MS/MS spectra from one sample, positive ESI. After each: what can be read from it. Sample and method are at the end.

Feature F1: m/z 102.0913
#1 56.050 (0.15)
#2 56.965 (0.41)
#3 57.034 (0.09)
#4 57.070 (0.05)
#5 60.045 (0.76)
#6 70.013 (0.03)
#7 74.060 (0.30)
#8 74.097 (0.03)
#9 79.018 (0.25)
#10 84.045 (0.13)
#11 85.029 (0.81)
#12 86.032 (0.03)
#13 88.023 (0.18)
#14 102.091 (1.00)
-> Best ion formula, uncertain: C5H12NO+. The spectrum may be mixed. Eluted at 576 s. Collision energy 30.

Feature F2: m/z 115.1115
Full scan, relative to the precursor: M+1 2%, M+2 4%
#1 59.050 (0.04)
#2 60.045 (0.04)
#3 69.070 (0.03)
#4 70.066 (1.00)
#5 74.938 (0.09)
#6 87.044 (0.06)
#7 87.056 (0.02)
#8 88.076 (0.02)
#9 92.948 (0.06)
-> Small ions: 70.066 C4H8N+. Commonly read as 70.066 (proline immonium), though other structures fit. Eluted at 576 s. Collision energy 30.

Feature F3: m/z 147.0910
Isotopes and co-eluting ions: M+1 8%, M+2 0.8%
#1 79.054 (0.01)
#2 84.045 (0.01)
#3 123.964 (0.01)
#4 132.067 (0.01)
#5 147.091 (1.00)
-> Ion C9H11N2+, likely [M+H]+ of C9H10N2; structure open. Eluted at 577 s. Collision energy 30.
Candidates for C9H10N2 [M+H]+, with the chance of each: 2,6-dimethyl-1H-benzimidazole, Cc1ccc2nc(C)[nH]c2c1, p=5%; Dimethylbenzimidazole, Cc1cc2nc[nH]c2cc1C, p=5%; none of these, p=90%
Fragment ions: 79.054 = C6H7+; 132.067 = C8H8N2+•; 147.091 = C9H11N2+ precursor

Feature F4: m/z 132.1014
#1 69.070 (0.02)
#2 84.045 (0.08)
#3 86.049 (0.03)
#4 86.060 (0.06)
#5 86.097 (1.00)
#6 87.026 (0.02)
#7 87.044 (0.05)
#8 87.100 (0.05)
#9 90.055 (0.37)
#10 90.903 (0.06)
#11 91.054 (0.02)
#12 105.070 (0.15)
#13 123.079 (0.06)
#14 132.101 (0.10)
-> Tentatively Leucine, CC(C)CC(N)C(=O)O or a related isomer (C6H13NO2, [M+H]+). Likely class: Carboxylic acids and derivatives. The spectrum may be mixed. Eluted at 577 s. Collision energy 30.
Candidates for C6H13NO2 [M+H]+, with the chance of each: Leucine, CC(C)CC(N)C(=O)O, p=63%; Isoleucine, CCC(C)C(N)C(=O)O, p=5%; none of these, p=32%
Fragment ions: 84.045 = C4H6NO+; 86.060 = C4H8NO+; 86.097 = C5H12N+; 87.044 = C4H7O2+; 90.055 = C3H8NO2+; 132.101 = C6H14NO2+ precursor

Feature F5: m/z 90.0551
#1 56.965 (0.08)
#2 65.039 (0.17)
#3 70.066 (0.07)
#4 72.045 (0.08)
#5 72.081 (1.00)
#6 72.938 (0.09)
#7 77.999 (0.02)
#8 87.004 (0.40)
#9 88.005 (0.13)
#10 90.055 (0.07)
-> Small ions: 72.045 C3H6NO+. The spectrum may be mixed. Eluted at 577 s. Collision energy 30.

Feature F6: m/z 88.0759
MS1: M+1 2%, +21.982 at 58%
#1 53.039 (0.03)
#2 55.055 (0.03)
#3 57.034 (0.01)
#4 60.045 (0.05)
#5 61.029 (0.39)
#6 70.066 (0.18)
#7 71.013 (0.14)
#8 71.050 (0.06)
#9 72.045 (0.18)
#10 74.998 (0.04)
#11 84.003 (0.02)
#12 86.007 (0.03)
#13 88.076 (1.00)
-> Ion C4H10NO+, likely [M+H]+ of C4H9NO; structure open. Eluted at 578 s. Collision energy 30.

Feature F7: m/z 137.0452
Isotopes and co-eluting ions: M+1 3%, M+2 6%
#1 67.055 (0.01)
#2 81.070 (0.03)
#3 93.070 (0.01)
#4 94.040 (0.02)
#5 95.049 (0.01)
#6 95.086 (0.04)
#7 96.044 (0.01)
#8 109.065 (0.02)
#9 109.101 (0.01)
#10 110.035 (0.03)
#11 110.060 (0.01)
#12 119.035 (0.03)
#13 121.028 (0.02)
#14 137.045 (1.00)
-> Composition C5H5N4O+; not identified further. Eluted at 578 s. Collision energy 30.

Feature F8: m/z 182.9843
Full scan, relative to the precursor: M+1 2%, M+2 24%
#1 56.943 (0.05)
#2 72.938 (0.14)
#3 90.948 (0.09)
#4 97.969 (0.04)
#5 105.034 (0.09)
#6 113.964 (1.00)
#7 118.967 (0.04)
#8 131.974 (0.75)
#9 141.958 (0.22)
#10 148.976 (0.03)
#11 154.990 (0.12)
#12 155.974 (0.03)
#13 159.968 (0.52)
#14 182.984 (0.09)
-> Likely inorganic or metal-containing ion. Eluted at 578 s. Collision energy 30.

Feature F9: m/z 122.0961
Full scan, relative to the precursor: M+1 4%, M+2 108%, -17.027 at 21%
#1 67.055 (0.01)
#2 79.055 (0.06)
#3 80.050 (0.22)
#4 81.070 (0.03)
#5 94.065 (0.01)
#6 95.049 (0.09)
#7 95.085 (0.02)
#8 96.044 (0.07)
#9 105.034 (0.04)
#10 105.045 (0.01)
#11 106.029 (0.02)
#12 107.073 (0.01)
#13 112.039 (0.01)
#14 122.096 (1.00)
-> Ion C8H12N+, likely [M+H]+ of C8H11N; structure open. Eluted at 578 s. Collision energy 30.
Fragment ions: 67.055 = C5H7+; 79.055 = C6H7+; 80.050 = C5H6N+; 81.070 = C6H9+; 94.065 = C6H8N+; 95.085 = C7H11+; 122.096 = C8H12N+ precursor

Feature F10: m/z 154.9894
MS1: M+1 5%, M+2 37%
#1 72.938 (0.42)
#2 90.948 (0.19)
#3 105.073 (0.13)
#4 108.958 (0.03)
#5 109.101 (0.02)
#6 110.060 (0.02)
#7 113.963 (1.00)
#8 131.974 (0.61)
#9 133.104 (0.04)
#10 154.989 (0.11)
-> Likely inorganic or metal-containing ion. Eluted at 579 s. Collision energy 30.

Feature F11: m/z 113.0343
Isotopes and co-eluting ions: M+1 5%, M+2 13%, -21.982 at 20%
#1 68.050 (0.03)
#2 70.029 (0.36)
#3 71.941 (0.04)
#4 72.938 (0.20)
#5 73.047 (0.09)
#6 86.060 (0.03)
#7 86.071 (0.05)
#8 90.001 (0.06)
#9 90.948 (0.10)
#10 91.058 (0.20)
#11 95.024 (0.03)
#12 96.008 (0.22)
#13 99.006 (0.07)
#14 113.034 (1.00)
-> Tentatively Uracil, O=c1cc[nH]c(=O)[nH]1 (C4H4N2O2, [M+H]+). Eluted at 579 s. Collision energy 30.

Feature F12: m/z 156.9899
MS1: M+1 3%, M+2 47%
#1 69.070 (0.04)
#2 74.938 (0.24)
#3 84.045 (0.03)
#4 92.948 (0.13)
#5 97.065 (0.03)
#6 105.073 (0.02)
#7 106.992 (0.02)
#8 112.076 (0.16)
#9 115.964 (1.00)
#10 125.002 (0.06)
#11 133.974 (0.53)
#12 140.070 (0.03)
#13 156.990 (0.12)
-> Likely inorganic or metal-containing ion. Eluted at 579 s. Collision energy 30.

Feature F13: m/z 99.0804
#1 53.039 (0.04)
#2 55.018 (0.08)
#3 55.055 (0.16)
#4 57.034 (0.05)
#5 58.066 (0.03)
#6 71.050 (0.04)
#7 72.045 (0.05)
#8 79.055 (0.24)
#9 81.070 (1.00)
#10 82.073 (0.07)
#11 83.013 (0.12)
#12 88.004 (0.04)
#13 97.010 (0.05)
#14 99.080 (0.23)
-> Ion C6H11O+, likely [M+H]+ of C6H10O; structure open. The spectrum may be mixed. Eluted at 579 s. Collision energy 30.
Candidates for C6H10O [M+H]+, with the chance of each: Cyclohexanone, O=C1CCCCC1, p=25%; 3-methylcyclopentanone, CC1CCC(=O)C1, p=8%; 4-hexen-3-one, CC=CC(=O)CC, p=7%; none of these, p=60%
Fragment ions: 55.018 = C3H3O+; 55.055 = C4H7+; 57.034 = C3H5O+; 71.050 = C4H7O+; 81.070 = C6H9+; 99.080 = C6H11O+ precursor

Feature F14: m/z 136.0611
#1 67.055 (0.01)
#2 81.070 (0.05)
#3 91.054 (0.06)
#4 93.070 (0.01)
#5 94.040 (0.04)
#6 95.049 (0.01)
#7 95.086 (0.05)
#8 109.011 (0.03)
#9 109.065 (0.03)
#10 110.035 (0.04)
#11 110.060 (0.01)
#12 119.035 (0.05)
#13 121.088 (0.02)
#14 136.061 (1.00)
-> Composition C5H6N5+; not identified further. Possibly formed in the source. The spectrum may be mixed. Eluted at 580 s. Collision energy 30.

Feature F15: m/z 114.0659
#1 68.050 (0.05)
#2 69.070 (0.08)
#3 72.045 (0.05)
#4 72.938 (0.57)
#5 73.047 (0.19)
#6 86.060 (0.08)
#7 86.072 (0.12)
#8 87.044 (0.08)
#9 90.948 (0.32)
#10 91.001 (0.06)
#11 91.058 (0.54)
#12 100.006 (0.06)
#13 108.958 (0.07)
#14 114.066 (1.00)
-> Best ion formula, uncertain: C4H8N3O+. This spectrum alone may not be enough to confirm it. The spectrum may be mixed. Eluted at 580 s. Collision energy 30.

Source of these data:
Species: Homo sapiens
Sample metadata: strain: RKO; treatment: nicotinamide 10 mM for 6 h, then pyruvate deprivation; genotype: SIRT3 knockdown (shSIRT3); material: colorectal cancer cells; method: positive mode, HSS T3 reversed phase; time: 72 h pyruvate deprivation
Title: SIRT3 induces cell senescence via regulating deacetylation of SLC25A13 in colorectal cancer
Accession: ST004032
